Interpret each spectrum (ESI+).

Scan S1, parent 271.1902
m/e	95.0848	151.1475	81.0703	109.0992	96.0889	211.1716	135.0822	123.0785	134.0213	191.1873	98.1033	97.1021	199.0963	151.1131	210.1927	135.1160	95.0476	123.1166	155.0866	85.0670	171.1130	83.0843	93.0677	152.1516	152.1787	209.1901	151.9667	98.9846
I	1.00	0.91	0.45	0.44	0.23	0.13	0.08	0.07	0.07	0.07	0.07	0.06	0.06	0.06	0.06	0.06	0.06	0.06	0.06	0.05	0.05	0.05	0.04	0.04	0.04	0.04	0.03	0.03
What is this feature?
C15H27O4+; most likely C15H26O4 as [M+H]+. No structure assigned. This scan alone may not settle the call. Observed at 3.9 min.

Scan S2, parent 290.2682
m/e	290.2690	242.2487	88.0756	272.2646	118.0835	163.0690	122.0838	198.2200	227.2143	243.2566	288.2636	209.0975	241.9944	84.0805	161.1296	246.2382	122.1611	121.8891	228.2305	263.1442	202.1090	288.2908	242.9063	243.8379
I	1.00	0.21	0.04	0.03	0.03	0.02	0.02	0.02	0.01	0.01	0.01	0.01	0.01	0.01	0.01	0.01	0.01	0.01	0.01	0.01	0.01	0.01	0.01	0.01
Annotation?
C16H36NO3+; most likely C16H35NO3 as [M+H]+. No structure assigned. This scan alone may not settle the call. Observed at 3.9 min.

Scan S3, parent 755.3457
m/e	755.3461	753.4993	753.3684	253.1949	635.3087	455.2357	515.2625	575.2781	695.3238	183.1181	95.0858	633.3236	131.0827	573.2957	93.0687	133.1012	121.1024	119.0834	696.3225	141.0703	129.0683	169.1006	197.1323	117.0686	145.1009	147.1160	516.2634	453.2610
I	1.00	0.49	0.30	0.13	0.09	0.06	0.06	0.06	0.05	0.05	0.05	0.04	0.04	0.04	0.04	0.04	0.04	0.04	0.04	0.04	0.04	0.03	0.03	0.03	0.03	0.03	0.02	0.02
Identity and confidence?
Mass differences fit C2H4O2 to 695.3238, C6H12O6 to 575.2781. Low-mass fragments fit 141.0703 C11H9+, 133.1012 C10H13+, 95.0858 C7H11+. No confident formula. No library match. Observed at 3.9 min.

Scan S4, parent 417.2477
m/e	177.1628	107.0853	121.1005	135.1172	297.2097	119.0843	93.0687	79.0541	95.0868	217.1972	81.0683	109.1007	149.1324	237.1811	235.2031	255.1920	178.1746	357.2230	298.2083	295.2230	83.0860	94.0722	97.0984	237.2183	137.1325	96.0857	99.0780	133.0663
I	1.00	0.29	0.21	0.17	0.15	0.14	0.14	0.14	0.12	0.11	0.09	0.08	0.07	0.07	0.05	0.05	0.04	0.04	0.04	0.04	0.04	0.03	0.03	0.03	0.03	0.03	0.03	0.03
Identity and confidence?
Best ion formula, uncertain: C21H37O8+. This ion alone may not settle the call. Observed at 3.9 min.

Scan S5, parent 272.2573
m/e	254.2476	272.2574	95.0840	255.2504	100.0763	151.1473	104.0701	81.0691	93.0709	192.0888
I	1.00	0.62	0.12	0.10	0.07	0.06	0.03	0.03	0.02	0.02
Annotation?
Mass differences fit H2O to 254.2476. C16H34NO2+; most likely C16H33NO2 as [M+H]+. No structure assigned. Observed at 4.0 min.
Candidates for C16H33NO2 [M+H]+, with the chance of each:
CCCCCCCCCCCCN1CCOC(O)C1 (in silico): 11%
other: 89%

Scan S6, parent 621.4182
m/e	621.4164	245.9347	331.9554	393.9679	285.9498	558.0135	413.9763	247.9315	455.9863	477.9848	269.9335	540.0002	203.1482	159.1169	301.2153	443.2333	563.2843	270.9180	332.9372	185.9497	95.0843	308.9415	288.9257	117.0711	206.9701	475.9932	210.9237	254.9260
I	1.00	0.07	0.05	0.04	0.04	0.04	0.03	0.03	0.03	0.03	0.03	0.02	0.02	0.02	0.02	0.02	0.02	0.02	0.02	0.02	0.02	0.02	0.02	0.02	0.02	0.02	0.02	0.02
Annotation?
Best ion formula, uncertain: C30H62NaO11+. This ion alone may not settle the call. Observed at 4.0 min.

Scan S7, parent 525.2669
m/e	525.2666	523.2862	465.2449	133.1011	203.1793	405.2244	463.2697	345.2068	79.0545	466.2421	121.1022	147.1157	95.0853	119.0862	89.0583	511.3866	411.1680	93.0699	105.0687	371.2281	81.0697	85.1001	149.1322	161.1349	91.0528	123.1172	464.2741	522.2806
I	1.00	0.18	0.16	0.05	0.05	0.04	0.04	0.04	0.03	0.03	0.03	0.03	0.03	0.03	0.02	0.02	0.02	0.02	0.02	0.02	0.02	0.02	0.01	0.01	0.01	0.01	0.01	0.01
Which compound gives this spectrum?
Mass differences fit C2H4O2 to 465.2449. Best ion formula, uncertain: C25H42NaO10+. This scan alone may not settle the call. Observed at 4.0 min.

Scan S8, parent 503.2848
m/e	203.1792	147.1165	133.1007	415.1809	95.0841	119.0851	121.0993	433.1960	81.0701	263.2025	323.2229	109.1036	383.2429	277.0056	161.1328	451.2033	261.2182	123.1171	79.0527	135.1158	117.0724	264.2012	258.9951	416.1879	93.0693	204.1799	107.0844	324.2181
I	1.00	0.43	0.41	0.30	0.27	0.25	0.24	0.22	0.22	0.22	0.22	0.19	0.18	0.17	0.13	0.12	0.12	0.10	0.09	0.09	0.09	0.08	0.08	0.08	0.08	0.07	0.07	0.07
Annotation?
Mass differences fit C6H12O6 to 323.2229. Low-mass fragments fit 147.1165 C11H15+, 133.1007 C10H13+, 119.0851 C9H11+. No confident formula. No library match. Observed at 4.0 min.

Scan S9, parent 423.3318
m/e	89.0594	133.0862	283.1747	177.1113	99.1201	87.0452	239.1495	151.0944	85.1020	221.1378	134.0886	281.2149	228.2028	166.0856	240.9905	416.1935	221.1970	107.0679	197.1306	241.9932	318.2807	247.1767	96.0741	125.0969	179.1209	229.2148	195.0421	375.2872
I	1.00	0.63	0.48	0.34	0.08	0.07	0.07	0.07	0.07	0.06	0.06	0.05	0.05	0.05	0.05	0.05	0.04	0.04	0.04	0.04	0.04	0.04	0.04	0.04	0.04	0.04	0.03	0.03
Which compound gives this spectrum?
Tentatively CCCCCCCCCCOCCOCCOCCOCCOCCOCCO or a related isomer (C22H46O7, [M+H]+). Likely class: Organooxygen compounds. Observed at 4.0 min.
Candidates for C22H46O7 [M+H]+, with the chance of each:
CCCCCCCCCCOCCOCCOCCOCCOCCOCCO: 60%
CCCCCC(CCC)COCCOCCOCCOCCOCCOCCO: 5%
other: 35%

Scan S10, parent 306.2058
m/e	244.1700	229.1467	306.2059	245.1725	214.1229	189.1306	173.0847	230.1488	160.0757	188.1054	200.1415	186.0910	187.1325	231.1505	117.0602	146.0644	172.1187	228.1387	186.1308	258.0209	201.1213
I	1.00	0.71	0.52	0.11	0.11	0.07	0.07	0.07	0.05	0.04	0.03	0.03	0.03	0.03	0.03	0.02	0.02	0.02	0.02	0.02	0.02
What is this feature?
C18H28NO3+; most likely C18H27NO3 as [M+H]+. No structure assigned. Observed at 4.1 min.

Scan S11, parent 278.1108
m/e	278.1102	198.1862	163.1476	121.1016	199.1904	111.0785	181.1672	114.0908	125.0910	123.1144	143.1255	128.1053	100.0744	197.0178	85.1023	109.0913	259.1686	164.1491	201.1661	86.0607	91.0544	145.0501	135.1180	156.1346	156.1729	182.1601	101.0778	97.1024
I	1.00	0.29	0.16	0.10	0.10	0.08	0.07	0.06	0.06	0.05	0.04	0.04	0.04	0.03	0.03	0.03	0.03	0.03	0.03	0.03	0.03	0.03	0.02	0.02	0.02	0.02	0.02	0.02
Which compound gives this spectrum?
Best ion formula, uncertain: C12H25BrNO+. This scan alone may not settle the call. Observed at 4.1 min.

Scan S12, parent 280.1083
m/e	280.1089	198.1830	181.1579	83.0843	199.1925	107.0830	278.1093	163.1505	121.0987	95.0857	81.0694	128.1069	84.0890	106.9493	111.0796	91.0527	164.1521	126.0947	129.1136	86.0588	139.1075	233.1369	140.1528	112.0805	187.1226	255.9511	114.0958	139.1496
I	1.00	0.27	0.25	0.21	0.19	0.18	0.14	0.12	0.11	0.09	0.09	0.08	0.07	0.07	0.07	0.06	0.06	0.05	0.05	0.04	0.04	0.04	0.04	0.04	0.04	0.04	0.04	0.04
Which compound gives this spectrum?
Low-mass fragments fit 95.0857 C7H11+, 83.0843 C6H11+, 81.0694 C6H9+. No confident formula. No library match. Observed at 4.1 min.

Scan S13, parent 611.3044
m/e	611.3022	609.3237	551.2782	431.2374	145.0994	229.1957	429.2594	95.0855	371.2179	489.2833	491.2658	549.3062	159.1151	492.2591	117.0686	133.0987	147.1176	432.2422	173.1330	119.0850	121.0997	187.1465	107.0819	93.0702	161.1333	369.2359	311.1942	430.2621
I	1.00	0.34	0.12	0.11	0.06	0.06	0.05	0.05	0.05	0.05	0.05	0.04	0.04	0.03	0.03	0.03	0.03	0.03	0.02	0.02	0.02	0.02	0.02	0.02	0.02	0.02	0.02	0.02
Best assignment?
Low-mass fragments fit 173.1330 C13H17+, 147.1176 C11H15+, 95.0855 C7H11+. No confident formula. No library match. Observed at 4.1 min.

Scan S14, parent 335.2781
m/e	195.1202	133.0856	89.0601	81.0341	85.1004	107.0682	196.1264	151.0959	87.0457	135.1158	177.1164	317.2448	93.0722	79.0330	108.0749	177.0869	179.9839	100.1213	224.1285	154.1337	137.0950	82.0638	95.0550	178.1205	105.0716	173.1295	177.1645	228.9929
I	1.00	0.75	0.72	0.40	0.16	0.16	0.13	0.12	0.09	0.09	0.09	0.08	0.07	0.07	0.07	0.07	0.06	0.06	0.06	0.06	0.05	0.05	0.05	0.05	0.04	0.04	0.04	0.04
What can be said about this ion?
Best ion formula, uncertain: C18H39O5+. Observed at 4.1 min.
Candidates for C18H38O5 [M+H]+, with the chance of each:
2-[2-[2-(2-decoxyethoxy)ethoxy]ethoxy]ethanol, CCCCCCCCCCOCCOCCOCCOCCO: 11%
2-[2-[2-(2-decan-2-yloxyethoxy)ethoxy]ethoxy]ethanol, CCCCCCCCC(C)OCCOCCOCCOCCO: 6%
other: 83%

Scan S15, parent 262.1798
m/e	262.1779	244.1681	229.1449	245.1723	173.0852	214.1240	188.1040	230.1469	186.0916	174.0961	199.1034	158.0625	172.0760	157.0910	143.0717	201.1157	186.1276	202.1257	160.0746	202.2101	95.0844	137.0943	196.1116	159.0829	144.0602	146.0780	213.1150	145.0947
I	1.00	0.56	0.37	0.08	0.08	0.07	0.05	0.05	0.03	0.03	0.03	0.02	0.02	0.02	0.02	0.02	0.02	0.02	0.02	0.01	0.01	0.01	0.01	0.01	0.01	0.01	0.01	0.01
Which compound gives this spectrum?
Mass differences fit H2O to 244.1681. C16H24NO2+; most likely C16H23NO2 as [M+H]+. No structure assigned. This scan alone may not settle the call. Observed at 4.1 min.

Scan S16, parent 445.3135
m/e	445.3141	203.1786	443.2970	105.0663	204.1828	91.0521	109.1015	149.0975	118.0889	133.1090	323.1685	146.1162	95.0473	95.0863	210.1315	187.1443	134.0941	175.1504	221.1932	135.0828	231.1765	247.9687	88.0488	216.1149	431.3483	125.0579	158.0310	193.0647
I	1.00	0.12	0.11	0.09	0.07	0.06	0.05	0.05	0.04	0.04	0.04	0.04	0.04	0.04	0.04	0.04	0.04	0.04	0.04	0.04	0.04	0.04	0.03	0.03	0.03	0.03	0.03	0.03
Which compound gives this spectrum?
Composition C22H46NaO7+; not identified further. This ion alone may not settle the call. Observed at 4.2 min.

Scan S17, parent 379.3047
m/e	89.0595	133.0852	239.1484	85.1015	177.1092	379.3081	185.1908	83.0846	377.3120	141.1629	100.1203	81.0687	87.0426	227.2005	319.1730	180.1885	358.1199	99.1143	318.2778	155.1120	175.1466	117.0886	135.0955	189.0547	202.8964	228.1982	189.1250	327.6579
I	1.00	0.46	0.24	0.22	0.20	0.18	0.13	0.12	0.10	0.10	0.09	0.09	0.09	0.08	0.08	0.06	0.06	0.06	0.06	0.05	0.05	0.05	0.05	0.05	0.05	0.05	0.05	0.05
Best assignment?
C20H43O6+; most likely C20H42O6 as [M+H]+. No structure assigned. Likely class: Organooxygen compounds. Observed at 4.2 min.
Candidates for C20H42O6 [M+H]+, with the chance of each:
2-[2-[2-[2-(2-decoxyethoxy)ethoxy]ethoxy]ethoxy]ethanol, CCCCCCCCCCOCCOCCOCCOCCOCCO: 29%
CC(C)CCCCCCCOCCOCCOCCOCCOCCO: 8%
CCCCCCC(C)CCOCCOCCOCCOCCOCCO: 7%
other: 56%

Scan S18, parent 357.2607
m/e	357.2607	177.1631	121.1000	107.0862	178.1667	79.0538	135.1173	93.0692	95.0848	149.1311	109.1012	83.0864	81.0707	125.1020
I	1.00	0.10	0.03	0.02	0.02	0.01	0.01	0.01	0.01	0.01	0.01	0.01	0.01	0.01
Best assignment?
Best ion formula, uncertain: C18H38NaO5+. This ion alone may not settle the call. Observed at 4.2 min.

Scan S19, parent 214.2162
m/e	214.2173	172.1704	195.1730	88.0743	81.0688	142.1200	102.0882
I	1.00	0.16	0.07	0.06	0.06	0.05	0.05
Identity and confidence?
C13H28NO+; most likely C13H27NO as [M+H]+. No structure assigned. Observed at 4.2 min.

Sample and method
Sample origin: Homo sapiens
Mass spectrometer: maXis
Study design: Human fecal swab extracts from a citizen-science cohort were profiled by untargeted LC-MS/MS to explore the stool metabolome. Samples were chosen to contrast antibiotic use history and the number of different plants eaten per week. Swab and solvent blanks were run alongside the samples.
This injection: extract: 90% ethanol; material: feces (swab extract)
Dataset: AMG 500 09202016
Tags: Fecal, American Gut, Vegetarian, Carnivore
